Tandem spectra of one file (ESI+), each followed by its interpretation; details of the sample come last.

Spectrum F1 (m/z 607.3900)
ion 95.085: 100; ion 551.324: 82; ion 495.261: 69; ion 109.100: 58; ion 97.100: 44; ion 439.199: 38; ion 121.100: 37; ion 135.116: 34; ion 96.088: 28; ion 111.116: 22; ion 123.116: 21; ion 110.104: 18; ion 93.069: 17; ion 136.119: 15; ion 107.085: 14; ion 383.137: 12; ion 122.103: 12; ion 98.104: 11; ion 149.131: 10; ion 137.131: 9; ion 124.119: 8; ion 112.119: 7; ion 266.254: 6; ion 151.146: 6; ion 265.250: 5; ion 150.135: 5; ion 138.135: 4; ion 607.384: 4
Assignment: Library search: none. No confident formula. Fragments with one fitting formula: 151.146 C11H19+, 149.131 C11H17+, 137.131 C10H17+, 135.116 C10H15+, 123.116 C9H15+, 121.100 C9H13+, 111.116 C8H15+, 109.100 C8H13+, 107.085 C8H11+, 97.100 C7H13+, 95.085 C7H11+, 93.069 C7H9+. Retention 50.7 min.

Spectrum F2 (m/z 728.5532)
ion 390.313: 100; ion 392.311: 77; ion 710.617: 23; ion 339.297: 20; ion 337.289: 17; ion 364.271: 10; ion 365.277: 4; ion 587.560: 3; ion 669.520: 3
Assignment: Ion formula probably C41H79NO7P+. This scan alone may not settle the call. Retention 51.4 min.

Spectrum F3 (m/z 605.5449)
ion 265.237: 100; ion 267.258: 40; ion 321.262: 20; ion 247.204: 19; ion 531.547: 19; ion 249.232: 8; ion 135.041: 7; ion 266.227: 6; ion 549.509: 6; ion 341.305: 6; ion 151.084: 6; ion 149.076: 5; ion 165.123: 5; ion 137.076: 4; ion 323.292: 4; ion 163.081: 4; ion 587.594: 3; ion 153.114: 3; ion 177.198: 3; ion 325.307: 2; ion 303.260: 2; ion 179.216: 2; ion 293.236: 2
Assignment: Composition C39H73O4+; not identified further. This scan alone may not settle the call. Retention 51.7 min.

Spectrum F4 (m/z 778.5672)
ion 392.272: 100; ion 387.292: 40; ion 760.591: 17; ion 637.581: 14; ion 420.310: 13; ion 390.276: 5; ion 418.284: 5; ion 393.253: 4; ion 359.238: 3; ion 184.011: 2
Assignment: Ion formula probably C45H81NO7P+. Retention 51.7 min.

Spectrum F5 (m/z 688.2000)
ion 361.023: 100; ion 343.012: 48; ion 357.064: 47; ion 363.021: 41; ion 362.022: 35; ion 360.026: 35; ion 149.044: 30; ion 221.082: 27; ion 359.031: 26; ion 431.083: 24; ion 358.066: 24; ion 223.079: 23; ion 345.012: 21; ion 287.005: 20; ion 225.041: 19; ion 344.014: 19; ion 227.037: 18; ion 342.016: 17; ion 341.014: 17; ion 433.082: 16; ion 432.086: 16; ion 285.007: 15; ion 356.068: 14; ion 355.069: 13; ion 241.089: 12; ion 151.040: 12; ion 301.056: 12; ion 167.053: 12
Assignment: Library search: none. Ranked ion formulas (unconfirmed): C33H38NO13S+ (score 0.46, explains 100%). Retention 51.7 min.

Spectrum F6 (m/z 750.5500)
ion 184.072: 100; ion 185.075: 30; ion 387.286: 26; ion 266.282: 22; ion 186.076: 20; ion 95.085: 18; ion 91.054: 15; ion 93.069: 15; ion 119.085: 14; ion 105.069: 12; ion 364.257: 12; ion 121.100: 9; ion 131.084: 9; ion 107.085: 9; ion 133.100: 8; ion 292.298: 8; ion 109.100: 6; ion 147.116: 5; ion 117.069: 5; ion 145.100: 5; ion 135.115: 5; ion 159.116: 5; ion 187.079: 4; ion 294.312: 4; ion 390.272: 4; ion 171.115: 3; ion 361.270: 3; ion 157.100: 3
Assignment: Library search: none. No confident formula. Fragments with one fitting formula: 147.116 C11H15+, 133.100 C10H13+, 131.084 C10H11+, 121.100 C9H13+, 119.085 C9H11+, 117.069 C9H9+, 109.100 C8H13+, 107.085 C8H11+, 105.069 C8H9+, 95.085 C7H11+, 93.069 C7H9+, 91.054 C7H7+. Commonly read as 91.054 (benzyl or tropylium), though other structures fit. Retention 51.7 min.

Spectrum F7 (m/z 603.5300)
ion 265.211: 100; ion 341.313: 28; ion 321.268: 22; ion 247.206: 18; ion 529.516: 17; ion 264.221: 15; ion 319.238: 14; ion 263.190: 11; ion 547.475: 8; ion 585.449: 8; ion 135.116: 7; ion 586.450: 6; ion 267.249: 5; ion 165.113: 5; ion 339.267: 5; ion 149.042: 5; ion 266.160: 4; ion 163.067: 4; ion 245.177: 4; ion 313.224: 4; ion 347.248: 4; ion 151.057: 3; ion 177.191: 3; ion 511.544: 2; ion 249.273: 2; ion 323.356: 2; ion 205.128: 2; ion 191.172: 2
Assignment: Ion formula probably C39H71O4+. Retention 52.1 min.

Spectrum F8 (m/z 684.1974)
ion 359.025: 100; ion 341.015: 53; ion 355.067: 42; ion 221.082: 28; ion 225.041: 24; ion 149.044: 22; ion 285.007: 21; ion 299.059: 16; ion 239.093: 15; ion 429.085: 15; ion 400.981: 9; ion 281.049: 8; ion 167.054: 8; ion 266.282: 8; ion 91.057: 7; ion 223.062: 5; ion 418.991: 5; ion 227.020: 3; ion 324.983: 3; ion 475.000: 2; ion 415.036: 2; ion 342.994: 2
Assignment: Likely siloxane background ion. Retention 52.6 min.

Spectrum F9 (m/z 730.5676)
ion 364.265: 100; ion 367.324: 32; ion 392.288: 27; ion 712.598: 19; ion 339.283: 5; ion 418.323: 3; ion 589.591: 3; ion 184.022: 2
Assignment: Composition C41H81NO7P+; not identified further. Retention 52.7 min.

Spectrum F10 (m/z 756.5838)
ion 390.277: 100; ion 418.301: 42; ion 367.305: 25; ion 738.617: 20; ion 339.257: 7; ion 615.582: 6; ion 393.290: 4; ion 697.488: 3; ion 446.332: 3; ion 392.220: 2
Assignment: Ion formula probably C43H83NO7P+. Likely class: Glycerophospholipids. This scan alone may not settle the call. Retention 52.8 min.
Peak assignments: 390.277 C27H36NO+

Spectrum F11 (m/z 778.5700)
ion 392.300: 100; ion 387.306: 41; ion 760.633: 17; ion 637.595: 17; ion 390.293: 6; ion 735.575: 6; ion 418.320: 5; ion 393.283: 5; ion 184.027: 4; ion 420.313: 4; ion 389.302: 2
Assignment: Ion formula probably C45H81NO7P+. Retention 52.8 min.

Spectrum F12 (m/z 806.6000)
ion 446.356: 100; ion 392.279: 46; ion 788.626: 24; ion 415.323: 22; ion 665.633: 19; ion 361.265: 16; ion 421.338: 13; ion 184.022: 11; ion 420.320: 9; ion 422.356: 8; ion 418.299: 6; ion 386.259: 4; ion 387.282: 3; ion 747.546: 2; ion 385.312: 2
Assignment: Ion formula probably C47H85NO7P+. This scan alone may not settle the call. Retention 53.0 min.

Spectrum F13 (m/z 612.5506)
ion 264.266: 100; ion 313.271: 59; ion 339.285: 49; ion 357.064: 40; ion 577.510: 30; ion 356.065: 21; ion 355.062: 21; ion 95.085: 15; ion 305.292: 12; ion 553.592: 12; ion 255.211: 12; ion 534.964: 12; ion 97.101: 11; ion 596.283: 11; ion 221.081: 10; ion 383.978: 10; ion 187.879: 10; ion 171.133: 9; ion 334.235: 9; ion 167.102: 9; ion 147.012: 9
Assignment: Composition C37H74NO5+; not identified further. This scan alone may not settle the call. Retention 53.2 min.

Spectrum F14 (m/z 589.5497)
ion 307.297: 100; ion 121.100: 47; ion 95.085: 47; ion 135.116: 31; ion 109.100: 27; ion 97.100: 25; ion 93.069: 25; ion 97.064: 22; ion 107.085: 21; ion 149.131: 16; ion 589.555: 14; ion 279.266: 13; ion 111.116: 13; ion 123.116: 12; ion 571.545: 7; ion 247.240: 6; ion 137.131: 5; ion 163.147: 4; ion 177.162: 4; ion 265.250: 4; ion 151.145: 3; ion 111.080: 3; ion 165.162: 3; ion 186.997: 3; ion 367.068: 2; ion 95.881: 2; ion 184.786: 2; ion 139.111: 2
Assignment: Likely formula C39H72O3 ([M+H]+, ion C39H73O3+). Retention 53.2 min.
Peak assignments: 93.069 C7H9+ | 95.085 C7H11+ | 97.064 C6H9O+ | 97.100 C7H13+ | 107.085 C8H11+ | 109.100 C8H13+ | 111.116 C8H15+ | 121.100 C9H13+ | 123.116 C9H15+ | 135.116 C10H15+ | 137.131 C10H17+ | 149.131 C11H17+ | 163.147 C12H19+ | 177.162 C13H21+ | 247.240 C18H31+ | 265.250 C18H33O+ | 279.266 C19H35O+ | 307.297 C21H39O+ | 589.555 C39H73O3+ (precursor)

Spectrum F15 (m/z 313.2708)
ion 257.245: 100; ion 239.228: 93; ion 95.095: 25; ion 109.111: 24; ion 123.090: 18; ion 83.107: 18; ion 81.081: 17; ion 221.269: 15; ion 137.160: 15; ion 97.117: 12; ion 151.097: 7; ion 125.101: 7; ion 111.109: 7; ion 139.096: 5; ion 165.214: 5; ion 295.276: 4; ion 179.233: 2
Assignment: Ion formula probably C19H37O3+. Some main peaks are unassigned, so the spectrum may be mixed. Retention 53.6 min.

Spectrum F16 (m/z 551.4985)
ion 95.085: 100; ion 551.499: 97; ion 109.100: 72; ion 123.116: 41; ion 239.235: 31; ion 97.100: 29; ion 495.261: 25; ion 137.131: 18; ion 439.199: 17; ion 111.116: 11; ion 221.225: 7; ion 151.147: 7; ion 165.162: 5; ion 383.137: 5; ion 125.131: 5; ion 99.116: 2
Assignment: Composition C35H67O4+; not identified further. Likely class: Glycerolipids. Retention 53.7 min.
Peak assignments: 95.085 C7H11+ | 97.100 C7H13+ | 109.100 C8H13+ | 111.116 C8H15+ | 123.116 C9H15+ | 125.131 C9H17+ | 137.131 C10H17+ | 151.147 C11H19+ | 165.162 C12H21+ | 221.225 C16H29+ | 239.235 C16H31O+ | 551.499 C35H67O4+ (precursor)

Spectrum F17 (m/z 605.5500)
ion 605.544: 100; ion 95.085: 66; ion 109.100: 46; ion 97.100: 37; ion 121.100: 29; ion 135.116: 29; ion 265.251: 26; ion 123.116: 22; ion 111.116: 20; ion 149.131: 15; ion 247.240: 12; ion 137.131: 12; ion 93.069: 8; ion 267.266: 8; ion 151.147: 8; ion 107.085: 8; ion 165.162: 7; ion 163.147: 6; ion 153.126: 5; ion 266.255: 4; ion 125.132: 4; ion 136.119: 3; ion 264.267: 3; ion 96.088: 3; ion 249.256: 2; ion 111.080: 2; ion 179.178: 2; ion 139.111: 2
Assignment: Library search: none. No confident formula. Fragments with one fitting formula: 165.162 C12H21+, 163.147 C12H19+, 153.126 C10H17O+, 151.147 C11H19+, 149.131 C11H17+, 137.131 C10H17+, 135.116 C10H15+, 125.132 C9H17+, 123.116 C9H15+, 121.100 C9H13+, 111.116 C8H15+, 109.100 C8H13+, 107.085 C8H11+, 97.100 C7H13+, 95.085 C7H11+, 93.069 C7H9+. Retention 54.0 min.

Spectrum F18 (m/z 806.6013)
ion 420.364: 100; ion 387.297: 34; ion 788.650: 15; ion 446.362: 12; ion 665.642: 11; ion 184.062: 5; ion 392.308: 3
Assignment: Ion formula probably C47H85NO7P+. This scan alone may not settle the call. Retention 54.0 min.

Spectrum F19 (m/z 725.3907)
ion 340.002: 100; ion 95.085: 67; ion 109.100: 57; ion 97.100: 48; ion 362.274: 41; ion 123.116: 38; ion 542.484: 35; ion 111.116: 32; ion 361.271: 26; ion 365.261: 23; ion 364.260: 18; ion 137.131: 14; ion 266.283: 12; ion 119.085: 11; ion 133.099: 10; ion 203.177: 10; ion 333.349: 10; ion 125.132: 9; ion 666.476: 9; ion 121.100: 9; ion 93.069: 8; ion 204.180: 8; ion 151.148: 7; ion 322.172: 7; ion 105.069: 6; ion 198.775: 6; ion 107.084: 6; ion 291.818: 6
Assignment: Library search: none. No confident formula. Fragments with one fitting formula: 151.148 C11H19+, 137.131 C10H17+, 125.132 C9H17+, 123.116 C9H15+, 121.100 C9H13+, 119.085 C9H11+, 111.116 C8H15+, 109.100 C8H13+, 107.084 C8H11+, 105.069 C8H9+, 97.100 C7H13+, 95.085 C7H11+, 93.069 C7H9+. Retention 54.2 min.

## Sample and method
Sample origin: Homo sapiens
Acquired on: LTQ Orbitrap Velos
Preparation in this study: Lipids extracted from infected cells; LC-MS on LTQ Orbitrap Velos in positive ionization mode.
Sample: dose: MOI 5; material: cells; time: 72 h post-infection; treatment: icSARS-CoV delta ORF6 mutant infection; method: lipidomics, positive ionization, LTQ Orbitrap Velos; strain: 2B4
Dataset: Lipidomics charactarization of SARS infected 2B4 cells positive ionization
